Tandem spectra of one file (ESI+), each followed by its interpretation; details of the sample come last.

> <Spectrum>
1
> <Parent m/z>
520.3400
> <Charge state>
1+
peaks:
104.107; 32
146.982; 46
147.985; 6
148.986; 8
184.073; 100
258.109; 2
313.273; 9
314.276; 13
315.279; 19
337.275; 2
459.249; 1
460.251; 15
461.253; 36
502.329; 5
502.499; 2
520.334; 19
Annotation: A weak lead: LPC 18:2, C26H50NO7P, [M+H]+. tR 437 s.
Peak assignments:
520.334: precursor
502.329: C26H49NO6P+
313.273: C19H37O3+
184.073: C5H15NO4P+
104.107: C5H14NO+

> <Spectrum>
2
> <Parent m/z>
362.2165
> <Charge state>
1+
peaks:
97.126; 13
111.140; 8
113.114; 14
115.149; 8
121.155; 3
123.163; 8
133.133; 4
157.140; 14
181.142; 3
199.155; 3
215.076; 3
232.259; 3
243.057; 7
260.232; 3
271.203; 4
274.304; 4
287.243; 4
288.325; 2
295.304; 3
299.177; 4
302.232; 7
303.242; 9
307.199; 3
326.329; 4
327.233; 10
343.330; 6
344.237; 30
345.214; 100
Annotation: The ion is C17H32NO7+. A better scan would help confirm this. tR 489 s.

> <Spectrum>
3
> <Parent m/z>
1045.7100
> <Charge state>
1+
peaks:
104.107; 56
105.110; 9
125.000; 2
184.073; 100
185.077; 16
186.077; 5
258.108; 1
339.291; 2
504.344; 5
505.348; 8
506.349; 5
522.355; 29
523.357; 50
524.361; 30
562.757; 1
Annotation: Ion formula probably C52H105N2O14P2+. What was isolated is the M+2 isotope of that ion. tR 472 s.

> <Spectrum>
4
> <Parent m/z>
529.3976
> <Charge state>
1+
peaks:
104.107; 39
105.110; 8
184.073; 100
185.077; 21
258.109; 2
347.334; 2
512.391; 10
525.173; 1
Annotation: By mass alone: 104.107 C5H14NO+. Possible markers: 104.107 (choline). Formula candidates: C32H53N2O4+ 0.10. tR 474 s.

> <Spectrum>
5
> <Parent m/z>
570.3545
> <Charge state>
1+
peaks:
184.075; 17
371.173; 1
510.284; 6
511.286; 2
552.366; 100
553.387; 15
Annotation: The ion is C30H53NO7P+. A better scan would help confirm this. Much of the strong signal is not assigned to this ion. tR 440 s.

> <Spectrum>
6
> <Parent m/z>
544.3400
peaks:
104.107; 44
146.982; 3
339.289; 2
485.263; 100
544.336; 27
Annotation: Ion formula probably C28H51NO7P+. tR 466 s.

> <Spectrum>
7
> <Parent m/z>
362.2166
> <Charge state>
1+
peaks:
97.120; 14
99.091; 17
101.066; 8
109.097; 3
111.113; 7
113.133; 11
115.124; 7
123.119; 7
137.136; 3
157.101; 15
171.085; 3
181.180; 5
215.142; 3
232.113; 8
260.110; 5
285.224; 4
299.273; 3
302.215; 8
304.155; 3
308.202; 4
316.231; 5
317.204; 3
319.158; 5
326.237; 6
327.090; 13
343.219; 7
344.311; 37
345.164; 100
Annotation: The ion is C17H32NO7+. A better scan would help confirm this. tR 447 s.

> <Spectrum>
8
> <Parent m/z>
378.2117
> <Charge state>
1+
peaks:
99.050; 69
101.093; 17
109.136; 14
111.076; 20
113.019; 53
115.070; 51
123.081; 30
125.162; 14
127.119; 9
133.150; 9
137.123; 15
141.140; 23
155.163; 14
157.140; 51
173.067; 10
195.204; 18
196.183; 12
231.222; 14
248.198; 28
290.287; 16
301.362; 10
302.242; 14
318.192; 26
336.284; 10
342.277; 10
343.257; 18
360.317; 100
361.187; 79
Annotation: Precursor loses C2H4O2 to 318.192. By mass alone: 123.081 C8H11O+. tR 486 s.

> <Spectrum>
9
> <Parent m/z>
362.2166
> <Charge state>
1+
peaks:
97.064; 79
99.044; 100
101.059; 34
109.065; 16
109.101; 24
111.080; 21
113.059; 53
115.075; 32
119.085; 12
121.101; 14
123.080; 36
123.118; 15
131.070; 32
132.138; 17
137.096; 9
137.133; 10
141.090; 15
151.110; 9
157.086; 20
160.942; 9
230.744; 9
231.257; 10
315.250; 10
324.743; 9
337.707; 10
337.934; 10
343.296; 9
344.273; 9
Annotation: Ion C17H32NO7+, likely [M+NH4]+ of C17H28O7; structure open. tR 447 s.
Peak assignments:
157.086: C8H13O3+
141.090: C8H13O2+
137.133: C10H17+
137.096: C9H13O+
131.070: C6H11O3+
123.080: C8H11O+
121.101: C9H13+
119.085: C9H11+
115.075: C6H11O2+
113.059: C6H9O2+
111.080: C7H11O+
109.101: C8H13+
109.065: C7H9O+
101.059: C5H9O2+
99.044: C5H7O2+
97.064: C6H9O+

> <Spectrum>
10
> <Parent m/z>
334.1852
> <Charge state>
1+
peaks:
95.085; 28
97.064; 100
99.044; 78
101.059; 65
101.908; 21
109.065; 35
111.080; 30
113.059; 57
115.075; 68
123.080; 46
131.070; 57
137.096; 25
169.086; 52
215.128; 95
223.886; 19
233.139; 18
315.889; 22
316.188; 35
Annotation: Ion C15H28NO7+, likely [M+NH4]+ of C15H24O7; structure open. A better scan would help confirm this. tR 490 s.
Peak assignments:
215.128: C11H19O4+
169.086: C9H13O3+
137.096: C9H13O+
131.070: C6H11O3+
123.080: C8H11O+
115.075: C6H11O2+
113.059: C6H9O2+
111.080: C7H11O+
109.065: C7H9O+
101.059: C5H9O2+
99.044: C5H7O2+
97.064: C6H9O+
95.085: C7H11+

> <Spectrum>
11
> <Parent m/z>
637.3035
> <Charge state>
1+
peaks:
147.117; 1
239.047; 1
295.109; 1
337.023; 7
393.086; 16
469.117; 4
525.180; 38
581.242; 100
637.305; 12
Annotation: Ion formula probably C33H51O8P2+. This ion alone may not settle the call. tR 482 s.
Peak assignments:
637.305: precursor
581.242: C29H43O8P2+
525.180: C25H35O8P2+
469.117: C21H27O8P2+
393.086: C15H23O8P2+
337.023: C11H15O8P2+

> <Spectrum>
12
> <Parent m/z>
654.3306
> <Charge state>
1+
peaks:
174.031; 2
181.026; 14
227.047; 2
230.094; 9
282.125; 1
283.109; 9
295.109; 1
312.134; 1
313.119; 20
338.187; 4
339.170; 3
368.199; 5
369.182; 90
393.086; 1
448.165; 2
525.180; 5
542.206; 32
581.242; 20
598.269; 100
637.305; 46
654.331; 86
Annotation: Ion formula probably C33H54NO8P2+. A better scan would help confirm this. tR 493 s.
Peak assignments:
654.331: precursor
637.305: C33H51O8P2+
598.269: C29H46NO8P2+
581.242: C29H43O8P2+
542.206: C25H38NO8P2+
525.180: C25H35O8P2+
369.182: C19H30O5P+
368.199: C19H31NO4P+
313.119: C15H22O5P+
283.109: C14H20O4P+
230.094: C10H17NO3P+
181.026: C5H10O5P+

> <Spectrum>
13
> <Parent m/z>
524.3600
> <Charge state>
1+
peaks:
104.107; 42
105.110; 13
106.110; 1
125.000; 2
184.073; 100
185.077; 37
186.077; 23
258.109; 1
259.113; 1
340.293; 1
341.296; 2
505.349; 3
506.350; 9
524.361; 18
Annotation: The ion is C26H53NO7P+. Likely class: Glycerophospholipids. What was isolated is the M+2 isotope of that ion. tR 466 s.

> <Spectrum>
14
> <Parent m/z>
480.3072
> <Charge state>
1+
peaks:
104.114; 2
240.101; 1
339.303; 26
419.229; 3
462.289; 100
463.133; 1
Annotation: Ion formula probably C23H47NO7P+. A better scan would help confirm this. Much of the strong signal is not assigned to this ion. tR 481 s.

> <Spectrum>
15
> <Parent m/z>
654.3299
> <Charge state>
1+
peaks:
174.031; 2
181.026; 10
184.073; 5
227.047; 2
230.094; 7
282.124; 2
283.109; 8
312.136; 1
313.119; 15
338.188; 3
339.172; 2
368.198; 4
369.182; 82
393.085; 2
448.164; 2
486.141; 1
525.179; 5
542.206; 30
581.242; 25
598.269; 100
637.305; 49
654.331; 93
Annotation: Ion formula probably C33H54NO8P2+. A better scan would help confirm this. tR 474 s.
Peak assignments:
654.331: precursor
637.305: C33H51O8P2+
598.269: C29H46NO8P2+
581.242: C29H43O8P2+
542.206: C25H38NO8P2+
525.179: C25H35O8P2+
369.182: C19H30O5P+
313.119: C15H22O5P+
283.109: C14H20O4P+
230.094: C10H17NO3P+
184.073: C5H15NO4P+
181.026: C5H10O5P+

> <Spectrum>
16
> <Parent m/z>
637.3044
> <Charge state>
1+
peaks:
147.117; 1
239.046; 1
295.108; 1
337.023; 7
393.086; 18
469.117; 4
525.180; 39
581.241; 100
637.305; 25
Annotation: Ion formula probably C33H51O8P2+. This ion alone may not settle the call. tR 492 s.
Peak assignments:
637.305: precursor
581.241: C29H43O8P2+
525.180: C25H35O8P2+
469.117: C21H27O8P2+
393.086: C15H23O8P2+
337.023: C11H15O8P2+

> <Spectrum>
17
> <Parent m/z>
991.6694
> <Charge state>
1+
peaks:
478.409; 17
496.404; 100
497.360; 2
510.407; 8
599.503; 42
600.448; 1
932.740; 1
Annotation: The ion is C48H101N2O14P2+. A better scan would help confirm this. tR 453 s.
Peak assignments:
599.503: C31H73N2O4P2+
478.409: C26H56NO6+

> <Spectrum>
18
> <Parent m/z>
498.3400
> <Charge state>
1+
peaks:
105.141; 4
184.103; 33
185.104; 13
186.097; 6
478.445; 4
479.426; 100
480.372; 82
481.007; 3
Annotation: Ion formula probably C27H48NO7+. A better scan would help confirm this. Much of the strong signal is not assigned to this ion. tR 459 s.

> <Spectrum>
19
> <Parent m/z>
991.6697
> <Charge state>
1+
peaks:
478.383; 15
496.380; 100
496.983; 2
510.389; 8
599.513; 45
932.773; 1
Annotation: The ion is C48H101N2O14P2+. A better scan would help confirm this. tR 462 s.
Peak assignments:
599.513: C36H72O4P+

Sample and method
Sample origin: Homo sapiens
Mass spectrometer: LTQ Velos ETD
Material: blood plasma
Clinical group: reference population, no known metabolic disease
Method: LC-MS/MS lipidomics positive mode
Dataset: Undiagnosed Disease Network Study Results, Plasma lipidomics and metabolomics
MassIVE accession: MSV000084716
